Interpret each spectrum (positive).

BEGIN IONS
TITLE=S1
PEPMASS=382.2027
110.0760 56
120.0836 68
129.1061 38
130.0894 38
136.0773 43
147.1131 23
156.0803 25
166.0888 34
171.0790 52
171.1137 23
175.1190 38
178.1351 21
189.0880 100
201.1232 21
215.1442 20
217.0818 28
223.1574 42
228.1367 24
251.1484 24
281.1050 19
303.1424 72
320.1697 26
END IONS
Small ions: 156.0803 C11H10N+, 147.1131 C6H15N2O2+. Retention 2.8 min.

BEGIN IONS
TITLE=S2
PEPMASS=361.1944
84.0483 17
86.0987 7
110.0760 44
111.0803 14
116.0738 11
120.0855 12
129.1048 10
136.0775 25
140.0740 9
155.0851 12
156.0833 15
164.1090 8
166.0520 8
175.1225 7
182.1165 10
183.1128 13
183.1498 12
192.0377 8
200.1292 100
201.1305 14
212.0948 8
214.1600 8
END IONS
The ion is C16H29N2O7+. This scan alone may not settle the call. Retention 2.8 min.

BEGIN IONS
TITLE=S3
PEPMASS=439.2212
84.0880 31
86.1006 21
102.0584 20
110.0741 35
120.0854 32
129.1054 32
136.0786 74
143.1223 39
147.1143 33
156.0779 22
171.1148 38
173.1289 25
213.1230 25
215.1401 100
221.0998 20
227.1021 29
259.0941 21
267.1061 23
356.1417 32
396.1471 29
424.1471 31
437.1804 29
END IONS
Small ions: 173.1289 C8H17N2O2+. Retention 2.8 min.

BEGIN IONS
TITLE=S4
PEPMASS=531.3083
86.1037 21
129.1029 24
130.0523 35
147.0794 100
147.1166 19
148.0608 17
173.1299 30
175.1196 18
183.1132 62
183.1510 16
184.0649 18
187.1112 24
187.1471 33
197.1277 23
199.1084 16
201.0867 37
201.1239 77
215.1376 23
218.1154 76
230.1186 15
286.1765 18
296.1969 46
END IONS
Small ions: 148.0608 C5H10NO4+, 147.1166 C11H15+, 129.1029 C6H13N2O+. Retention 2.8 min.

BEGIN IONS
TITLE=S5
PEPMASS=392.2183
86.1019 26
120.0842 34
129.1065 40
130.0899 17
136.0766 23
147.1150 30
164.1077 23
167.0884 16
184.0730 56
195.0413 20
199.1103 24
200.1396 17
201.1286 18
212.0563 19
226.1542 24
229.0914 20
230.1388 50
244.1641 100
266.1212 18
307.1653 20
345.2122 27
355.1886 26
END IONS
Small ions: 164.1077 C10H14NO+, 136.0766 C8H10NO+. Possible markers: 136.0766 (tyrosine immonium). Retention 2.8 min.

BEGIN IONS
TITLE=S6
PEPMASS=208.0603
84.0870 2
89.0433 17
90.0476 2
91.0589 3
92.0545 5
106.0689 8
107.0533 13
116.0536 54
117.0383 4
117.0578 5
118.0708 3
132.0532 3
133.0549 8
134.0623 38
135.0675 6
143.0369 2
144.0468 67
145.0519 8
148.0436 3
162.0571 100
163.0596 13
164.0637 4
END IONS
Ion formula probably C11H6N5+. May be an in-source fragment. Much of the strong signal is not assigned to this ion. Retention 2.8 min.

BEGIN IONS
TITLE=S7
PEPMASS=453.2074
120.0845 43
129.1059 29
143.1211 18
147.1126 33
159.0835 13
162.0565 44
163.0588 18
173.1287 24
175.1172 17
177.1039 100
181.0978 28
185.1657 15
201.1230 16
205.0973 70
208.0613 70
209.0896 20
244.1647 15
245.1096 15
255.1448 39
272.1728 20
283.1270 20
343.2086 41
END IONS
Losses from the precursor: C12H20O10 to 129.1059. Small ions: 173.1287 C8H17N2O2+, 147.1126 C6H15N2O2+. Retention 2.8 min.

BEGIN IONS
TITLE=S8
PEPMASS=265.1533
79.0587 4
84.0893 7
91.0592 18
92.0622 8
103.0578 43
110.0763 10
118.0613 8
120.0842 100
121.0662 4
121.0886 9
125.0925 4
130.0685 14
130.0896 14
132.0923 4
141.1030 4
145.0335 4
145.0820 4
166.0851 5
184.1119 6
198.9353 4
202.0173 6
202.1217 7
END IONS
Likely formula C14H20N2O3 ([M+H]+, ion C14H21N2O3+). Much of the strong signal is not assigned to this ion. Retention 2.9 min.

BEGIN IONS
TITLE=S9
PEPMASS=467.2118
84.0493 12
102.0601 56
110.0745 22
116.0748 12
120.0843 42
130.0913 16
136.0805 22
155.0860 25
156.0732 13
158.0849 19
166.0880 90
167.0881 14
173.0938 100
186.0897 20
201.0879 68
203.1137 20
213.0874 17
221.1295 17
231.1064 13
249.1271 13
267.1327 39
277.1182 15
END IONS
Ion formula probably C21H31N4O8+. This scan alone may not settle the call. Retention 2.9 min.

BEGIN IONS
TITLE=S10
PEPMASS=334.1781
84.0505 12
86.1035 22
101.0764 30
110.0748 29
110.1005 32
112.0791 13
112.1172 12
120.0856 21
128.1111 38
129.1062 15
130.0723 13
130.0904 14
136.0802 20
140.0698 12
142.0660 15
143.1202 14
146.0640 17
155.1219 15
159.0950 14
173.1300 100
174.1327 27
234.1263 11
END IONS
Ion formula probably C14H28N3O4S+. This scan alone may not settle the call. Retention 2.9 min.

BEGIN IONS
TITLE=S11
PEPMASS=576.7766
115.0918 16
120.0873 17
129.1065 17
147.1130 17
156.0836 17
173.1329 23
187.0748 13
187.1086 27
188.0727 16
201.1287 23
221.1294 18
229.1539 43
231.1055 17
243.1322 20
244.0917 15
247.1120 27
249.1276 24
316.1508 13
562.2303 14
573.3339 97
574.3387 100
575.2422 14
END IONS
Small ions: 173.1329 C13H17+, 147.1130 C6H15N2O2+. Retention 2.9 min.

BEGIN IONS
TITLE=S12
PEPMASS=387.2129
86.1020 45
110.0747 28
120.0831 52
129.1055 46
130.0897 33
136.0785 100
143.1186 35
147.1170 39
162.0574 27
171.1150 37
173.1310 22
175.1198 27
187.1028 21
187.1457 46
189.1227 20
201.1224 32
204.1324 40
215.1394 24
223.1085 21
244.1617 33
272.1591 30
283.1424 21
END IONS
Small ions: 147.1170 C11H15+, 143.1186 C7H15N2O+. Retention 3.0 min.

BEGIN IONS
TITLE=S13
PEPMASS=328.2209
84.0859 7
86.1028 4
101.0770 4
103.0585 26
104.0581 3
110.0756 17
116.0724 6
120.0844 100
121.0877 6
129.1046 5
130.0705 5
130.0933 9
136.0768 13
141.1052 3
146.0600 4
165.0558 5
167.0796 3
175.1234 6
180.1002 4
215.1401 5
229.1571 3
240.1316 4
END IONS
Ion formula probably C16H30N3O4+. Much of the strong signal is not assigned to this ion. Retention 3.0 min.

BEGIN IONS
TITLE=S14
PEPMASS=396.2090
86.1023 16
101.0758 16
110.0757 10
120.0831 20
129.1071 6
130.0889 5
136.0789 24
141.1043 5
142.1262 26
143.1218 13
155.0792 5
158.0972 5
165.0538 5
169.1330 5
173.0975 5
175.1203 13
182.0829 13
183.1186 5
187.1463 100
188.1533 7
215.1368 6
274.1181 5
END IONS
Ion formula probably C19H30N3O6+. This scan alone may not settle the call. Retention 3.0 min.

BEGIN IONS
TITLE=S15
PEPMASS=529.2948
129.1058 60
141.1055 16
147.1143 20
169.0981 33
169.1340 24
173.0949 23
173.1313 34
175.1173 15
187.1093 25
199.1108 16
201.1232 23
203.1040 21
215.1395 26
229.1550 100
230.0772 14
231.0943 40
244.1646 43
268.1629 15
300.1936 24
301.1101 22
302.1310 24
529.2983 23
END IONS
Small ions: 169.1340 C9H17N2O+. Retention 3.0 min.

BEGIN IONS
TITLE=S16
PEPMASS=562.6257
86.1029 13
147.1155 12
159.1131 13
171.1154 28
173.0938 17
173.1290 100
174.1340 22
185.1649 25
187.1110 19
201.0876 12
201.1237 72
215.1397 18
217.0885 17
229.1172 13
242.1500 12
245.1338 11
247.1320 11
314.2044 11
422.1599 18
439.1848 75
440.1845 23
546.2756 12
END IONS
Small ions: 173.1290 C8H17N2O2+, 159.1131 C7H15N2O2+. Retention 3.0 min.

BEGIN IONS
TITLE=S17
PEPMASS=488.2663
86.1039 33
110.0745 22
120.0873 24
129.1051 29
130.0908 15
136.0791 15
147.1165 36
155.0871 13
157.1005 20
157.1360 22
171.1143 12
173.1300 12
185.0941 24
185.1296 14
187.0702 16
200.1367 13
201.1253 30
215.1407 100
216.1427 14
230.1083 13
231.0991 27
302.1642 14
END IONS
Ion formula probably C21H38N5O8+. This scan alone may not settle the call. Retention 3.1 min.

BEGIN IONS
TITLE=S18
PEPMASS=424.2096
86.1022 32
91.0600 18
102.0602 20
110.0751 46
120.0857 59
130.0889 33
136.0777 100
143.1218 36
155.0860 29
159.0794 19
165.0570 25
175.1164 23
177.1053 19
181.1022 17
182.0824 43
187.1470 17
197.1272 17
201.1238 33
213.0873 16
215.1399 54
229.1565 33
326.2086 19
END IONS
Small ions: 155.0860 C12H11+. Retention 3.1 min.

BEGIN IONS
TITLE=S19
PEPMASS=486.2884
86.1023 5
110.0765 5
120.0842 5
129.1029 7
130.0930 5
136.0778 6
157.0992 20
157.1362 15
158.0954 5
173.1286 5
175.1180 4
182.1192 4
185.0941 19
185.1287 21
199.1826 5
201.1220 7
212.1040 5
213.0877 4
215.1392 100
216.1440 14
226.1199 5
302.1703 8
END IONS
Likely formula C22H39N5O7 ([M+H]+, ion C22H40N5O7+). Likely class: Polypeptides. This scan alone may not settle the call. Estimated probability 0.82. Retention 3.1 min.
Annotated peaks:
302.1703 C13H24N3O5+
226.1199 C10H16N3O3+
215.1392 C10H19N2O3+
213.0877 C9H13N2O4+
212.1040 C9H14N3O3+
185.1287 C9H17N2O2+
185.0941 C11H11N3+•
173.1286 C8H17N2O2+
129.1029 C6H13N2O+

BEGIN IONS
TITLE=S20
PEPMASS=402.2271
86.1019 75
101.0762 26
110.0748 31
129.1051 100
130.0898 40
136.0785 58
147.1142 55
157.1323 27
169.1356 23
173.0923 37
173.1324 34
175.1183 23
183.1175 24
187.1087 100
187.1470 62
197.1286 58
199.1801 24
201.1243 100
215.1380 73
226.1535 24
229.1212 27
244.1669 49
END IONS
Small ions: 173.1324 C13H17+, 173.0923 C7H13N2O3+. Retention 3.1 min.

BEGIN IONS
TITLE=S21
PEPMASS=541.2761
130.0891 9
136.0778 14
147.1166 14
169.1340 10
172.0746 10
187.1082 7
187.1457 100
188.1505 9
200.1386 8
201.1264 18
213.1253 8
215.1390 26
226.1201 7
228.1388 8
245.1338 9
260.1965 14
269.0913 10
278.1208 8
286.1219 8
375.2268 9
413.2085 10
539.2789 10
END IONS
Small ions: 169.1340 C9H17N2O+, 147.1166 C11H15+. Retention 3.1 min.

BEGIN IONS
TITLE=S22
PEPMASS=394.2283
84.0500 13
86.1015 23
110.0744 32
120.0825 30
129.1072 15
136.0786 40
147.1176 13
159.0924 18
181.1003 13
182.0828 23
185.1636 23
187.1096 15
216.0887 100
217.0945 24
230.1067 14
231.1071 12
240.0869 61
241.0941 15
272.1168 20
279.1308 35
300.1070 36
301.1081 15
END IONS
Small ions: 159.0924 C10H11N2+, 147.1176 C11H15+. Possible markers: 159.0924 (tryptophan immonium). Retention 3.1 min.

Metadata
Species: Mus musculus
Mass spectrometer: maXis 4G
Study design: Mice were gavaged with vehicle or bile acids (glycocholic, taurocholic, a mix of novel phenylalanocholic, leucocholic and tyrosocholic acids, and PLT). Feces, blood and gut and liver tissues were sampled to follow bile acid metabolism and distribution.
Extract: methanol-water (7:3)
Material: caecum
Treatment: PLT bile acid gavage
Project: Bile acids gavage experiment
